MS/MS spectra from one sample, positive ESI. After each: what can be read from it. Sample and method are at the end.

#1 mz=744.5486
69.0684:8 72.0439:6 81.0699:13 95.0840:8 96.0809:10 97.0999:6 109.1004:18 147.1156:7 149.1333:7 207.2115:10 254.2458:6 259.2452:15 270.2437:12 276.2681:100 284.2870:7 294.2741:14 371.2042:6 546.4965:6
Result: By mass alone: 149.1333 C11H17+, 109.1004 C8H13+, 96.0809 C6H10N+, 81.0699 C6H9+, 72.0439 C3H6NO+. Formula: undetermined. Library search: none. It comes off at 9.4 min.

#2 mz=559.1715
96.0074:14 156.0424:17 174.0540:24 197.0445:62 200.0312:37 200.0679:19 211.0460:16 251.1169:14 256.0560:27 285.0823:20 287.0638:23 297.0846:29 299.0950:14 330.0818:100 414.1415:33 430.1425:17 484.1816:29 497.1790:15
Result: By mass alone: 96.0074 C4H2NO2+. Formula: undetermined. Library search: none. It comes off at 6.3 min.

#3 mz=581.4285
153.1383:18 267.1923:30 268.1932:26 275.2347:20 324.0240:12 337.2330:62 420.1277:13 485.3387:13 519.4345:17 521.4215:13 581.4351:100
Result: By mass alone: 153.1383 C9H17N2+. Tentative formulas, best first: C29H62N2O7P+ 0.11. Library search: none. It comes off at 7.6 min.

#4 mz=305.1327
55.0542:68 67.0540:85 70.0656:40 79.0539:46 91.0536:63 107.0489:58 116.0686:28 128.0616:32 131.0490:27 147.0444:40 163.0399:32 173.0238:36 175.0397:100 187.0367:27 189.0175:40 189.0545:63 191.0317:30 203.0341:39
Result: By mass alone: 91.0536 C7H7+, 79.0539 C6H7+, 70.0656 C4H8N+, 67.0540 C5H7+, 55.0542 C4H7+. Possible markers: 91.0536 (benzyl or tropylium), 70.0656 (proline immonium). Formula: undetermined. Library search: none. It comes off at 3.9 min.

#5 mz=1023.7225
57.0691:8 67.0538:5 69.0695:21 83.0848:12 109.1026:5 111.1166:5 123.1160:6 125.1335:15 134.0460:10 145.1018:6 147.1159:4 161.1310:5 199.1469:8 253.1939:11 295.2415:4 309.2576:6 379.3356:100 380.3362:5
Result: By mass alone: 145.1018 C11H13+, 123.1160 C9H15+, 83.0848 C6H11+, 69.0695 C5H9+, 67.0538 C5H7+, 57.0691 C4H9+. Formula: undetermined. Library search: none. It comes off at 8.7 min.

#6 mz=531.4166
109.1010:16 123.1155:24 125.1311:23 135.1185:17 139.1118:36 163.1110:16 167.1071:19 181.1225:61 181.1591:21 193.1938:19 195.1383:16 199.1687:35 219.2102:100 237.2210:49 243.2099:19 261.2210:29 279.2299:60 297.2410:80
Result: By mass alone: 109.1010 C8H13+. Tentative formulas, best first: C30H60O5P+ 0.17; C32H55N2O4+ 0.11. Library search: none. It comes off at 7.2 min.

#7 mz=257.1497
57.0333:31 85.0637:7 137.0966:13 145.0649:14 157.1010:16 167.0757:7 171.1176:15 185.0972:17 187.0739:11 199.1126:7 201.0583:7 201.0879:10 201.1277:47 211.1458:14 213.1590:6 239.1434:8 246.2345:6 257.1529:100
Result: Precursor loses CH2O2 to 211.1458, C4H8 to 201.0879. By mass alone: 137.0966 C9H13O+, 57.0333 C3H5O+. Formula: undetermined. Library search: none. It comes off at 6.3 min.

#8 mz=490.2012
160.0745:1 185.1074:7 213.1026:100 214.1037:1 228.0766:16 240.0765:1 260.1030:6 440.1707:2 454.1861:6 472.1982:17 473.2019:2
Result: Tentative formulas, best first: C20H32N3O11+ 0.11. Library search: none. It comes off at 4.9 min.

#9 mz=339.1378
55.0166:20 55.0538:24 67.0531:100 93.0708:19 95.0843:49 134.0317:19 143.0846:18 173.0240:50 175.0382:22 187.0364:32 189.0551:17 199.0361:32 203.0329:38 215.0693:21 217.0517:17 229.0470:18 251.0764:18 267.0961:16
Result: Reads as metal adduct ion. It comes off at 4.4 min.

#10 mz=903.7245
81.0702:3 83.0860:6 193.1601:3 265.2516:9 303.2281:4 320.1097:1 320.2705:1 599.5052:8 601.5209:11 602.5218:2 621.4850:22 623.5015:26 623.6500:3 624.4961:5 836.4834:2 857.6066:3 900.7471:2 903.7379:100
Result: By mass alone: 83.0860 C6H11+, 81.0702 C6H9+. Formula: undetermined. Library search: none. It comes off at 12.3 min.

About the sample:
Source: Penicillium atrosanguineum
MS platform: 6545 Q-TOF LC/MS
Preparation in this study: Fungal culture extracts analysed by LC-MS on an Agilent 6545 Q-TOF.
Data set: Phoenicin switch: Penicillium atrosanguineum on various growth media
Keywords: Penicillium, atrosanguineum, carbon-sources
